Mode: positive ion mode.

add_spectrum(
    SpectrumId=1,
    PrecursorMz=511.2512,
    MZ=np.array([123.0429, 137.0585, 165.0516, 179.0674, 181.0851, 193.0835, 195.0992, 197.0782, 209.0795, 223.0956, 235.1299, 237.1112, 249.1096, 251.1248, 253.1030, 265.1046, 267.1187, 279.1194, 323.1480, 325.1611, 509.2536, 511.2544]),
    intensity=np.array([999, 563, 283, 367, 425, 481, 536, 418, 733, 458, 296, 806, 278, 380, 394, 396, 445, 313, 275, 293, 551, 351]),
    annotation=["", "C6H7N3O+•", "", "C6H7N6O+", "C10H13O3+", "C7H9N6O+", "C7H11N6O+", "C6H9N6O2+", "", "C12H15O4+", "", "", "C10H13N6O2+", "", "C8H17N2O7+", "C10H13N6O3+", "", "", "C17H23O6+", "", "", "C22H35N6O8+ (precursor)"]
)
Tentative composition C22H35N6O8+. The call may need more than this one scan. (p = 0.81). tR 13.1 min.
Chance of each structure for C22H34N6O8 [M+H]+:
CC(NC(=O)C1CCCN1C(=O)CNC(=O)C1CC(O)CN1C(=O)C1CCCN1C(=O)CN)C(=O)O, p=52%
not listed, p=48%

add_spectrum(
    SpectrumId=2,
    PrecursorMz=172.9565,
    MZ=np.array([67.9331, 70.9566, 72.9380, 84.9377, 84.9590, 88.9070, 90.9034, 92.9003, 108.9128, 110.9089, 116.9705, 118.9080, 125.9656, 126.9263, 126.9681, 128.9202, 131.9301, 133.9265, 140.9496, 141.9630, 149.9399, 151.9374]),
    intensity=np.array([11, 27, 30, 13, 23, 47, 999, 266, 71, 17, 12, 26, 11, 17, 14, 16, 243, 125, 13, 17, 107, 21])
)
Likely inorganic or metal-containing ion. (p = 0.80). tR 13.3 min.

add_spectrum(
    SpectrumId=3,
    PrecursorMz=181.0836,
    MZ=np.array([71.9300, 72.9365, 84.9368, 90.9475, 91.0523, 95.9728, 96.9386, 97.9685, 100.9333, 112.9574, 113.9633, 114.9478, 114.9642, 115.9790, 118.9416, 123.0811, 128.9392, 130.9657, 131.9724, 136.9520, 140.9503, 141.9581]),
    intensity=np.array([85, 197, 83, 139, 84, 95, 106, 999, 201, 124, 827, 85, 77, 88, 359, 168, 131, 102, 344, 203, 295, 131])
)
Likely inorganic or metal-containing ion. (p = 0.80). tR 13.4 min.

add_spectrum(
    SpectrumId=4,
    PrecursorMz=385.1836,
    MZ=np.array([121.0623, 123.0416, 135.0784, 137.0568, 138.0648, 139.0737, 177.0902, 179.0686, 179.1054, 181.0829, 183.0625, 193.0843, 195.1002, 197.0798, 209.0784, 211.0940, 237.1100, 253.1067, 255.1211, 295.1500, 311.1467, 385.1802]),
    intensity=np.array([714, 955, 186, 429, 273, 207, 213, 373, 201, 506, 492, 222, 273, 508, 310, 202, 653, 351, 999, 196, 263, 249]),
    annotation=["C6H10NaO+", "", "C7H12NaO+", "C6H10NaO2+", "", "C6H12NaO2+", "C11H13O2+", "C8H12NaO3+", "", "C8H14NaO3+", "C7H12NaO4+", "C9H14NaO3+", "", "C10H13O4+", "", "C9H16NaO4+", "", "", "C11H20NaO5+", "C14H24NaO5+ (C3H6O3 lost)", "C14H24NaO6+ (C3H6O2 lost)", "C17H30NaO8+ (precursor)"]
)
Ion C17H30NaO8+, likely [M+Na]+ of C17H30O8; structure open. (p = 0.74). tR 13.0 min.

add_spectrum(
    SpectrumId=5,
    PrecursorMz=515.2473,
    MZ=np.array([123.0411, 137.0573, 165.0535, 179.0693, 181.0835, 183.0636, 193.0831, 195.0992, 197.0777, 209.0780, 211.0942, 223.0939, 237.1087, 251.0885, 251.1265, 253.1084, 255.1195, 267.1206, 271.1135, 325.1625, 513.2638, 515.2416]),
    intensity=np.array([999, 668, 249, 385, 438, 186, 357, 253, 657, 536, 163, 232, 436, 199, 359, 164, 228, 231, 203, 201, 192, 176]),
    annotation=["", "", "C7H7N3O2+•", "", "C6H9N6O+", "C7H9N3O3+•", "C7H9N6O+", "C7H11N6O+", "", "", "C7H11N6O2+", "C8H11N6O2+", "", "", "", "C14H13N4O+", "", "C10H15N6O3+", "", "C13H21N6O4+", "", "C21H35N6O9+ (precursor)"]
)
Tentative composition C21H35N6O9+. The call may need more than this one scan. (p = 0.66). tR 13.0 min.

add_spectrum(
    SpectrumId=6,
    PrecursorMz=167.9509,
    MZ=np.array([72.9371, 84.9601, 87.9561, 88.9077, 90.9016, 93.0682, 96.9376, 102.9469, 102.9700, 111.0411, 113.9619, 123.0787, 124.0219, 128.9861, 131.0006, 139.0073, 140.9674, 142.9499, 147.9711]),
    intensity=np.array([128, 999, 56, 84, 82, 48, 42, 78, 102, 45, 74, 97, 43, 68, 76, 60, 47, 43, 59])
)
Likely inorganic or metal-containing ion. (p = 0.80). tR 13.4 min.

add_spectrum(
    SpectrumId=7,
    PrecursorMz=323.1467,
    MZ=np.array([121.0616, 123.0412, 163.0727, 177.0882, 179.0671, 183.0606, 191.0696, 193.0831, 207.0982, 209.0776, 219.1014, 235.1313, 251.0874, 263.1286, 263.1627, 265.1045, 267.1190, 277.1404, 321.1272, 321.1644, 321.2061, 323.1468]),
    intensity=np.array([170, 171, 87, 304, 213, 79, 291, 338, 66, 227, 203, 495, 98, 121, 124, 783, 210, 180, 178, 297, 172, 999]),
    annotation=["C6H10NaO+", "", "C8H12NaO2+", "C9H14NaO2+", "C8H12NaO3+", "", "", "C9H14NaO3+", "C10H16NaO3+", "", "C13H15O3+", "C12H20NaO3+ (C3H4O3 lost)", "", "C15H19O4+ (H5NaO2 lost)", "", "C12H18NaO5+ (C3H6O lost)", "C12H20NaO5+ (C3H4O lost)", "C14H22NaO4+ (CH2O2 lost)", "", "", "", "C15H24NaO6+ (precursor)"]
)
Tentative composition C15H24NaO6+. A better scan would help confirm this. (p = 0.76). tR 13.0 min.

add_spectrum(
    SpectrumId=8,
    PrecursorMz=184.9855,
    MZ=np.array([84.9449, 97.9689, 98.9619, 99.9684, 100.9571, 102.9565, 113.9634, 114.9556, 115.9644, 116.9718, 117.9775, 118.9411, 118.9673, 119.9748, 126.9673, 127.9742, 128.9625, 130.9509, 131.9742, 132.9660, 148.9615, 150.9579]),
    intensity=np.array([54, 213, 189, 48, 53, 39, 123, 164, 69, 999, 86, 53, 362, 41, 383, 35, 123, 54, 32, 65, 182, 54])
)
Likely inorganic or metal-containing ion. (p = 0.80). tR 13.2 min.

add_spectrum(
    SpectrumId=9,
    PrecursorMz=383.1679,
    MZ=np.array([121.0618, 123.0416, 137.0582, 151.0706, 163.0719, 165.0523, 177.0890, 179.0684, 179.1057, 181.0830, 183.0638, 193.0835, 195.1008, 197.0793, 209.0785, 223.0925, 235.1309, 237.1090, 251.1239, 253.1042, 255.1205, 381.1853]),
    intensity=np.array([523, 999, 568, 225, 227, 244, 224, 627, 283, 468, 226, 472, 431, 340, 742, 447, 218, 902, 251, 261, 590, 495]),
    annotation=["C6H10NaO+", "", "C6H10NaO2+", "", "C8H12NaO2+", "C7H10NaO3+", "C9H14NaO2+", "C8H12NaO3+", "C11H15O2+", "C8H14NaO3+", "", "C9H14NaO3+", "C11H15O3+", "C8H14NaO4+", "", "", "C12H20NaO3+", "", "", "C11H18NaO5+", "C11H20NaO5+", ""]
)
Ion C17H28NaO8+, likely [M+Na]+ of C17H28O8; structure open. (p = 0.80). tR 13.1 min.

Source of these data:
Source given for the study: food metagenome
MS platform: maXis
Preparation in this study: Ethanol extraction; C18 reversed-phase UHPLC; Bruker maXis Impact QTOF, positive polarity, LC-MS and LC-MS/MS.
Setting: Amazon food
Method: C18 RP-UHPLC, maXis Impact, positive mode
Material: food
Food: Baked arepas filled with canned jam (diablito) and mayonesse
Extract: ethanol
Project: UrbanizationGradient Foods
Tags: food, amazon
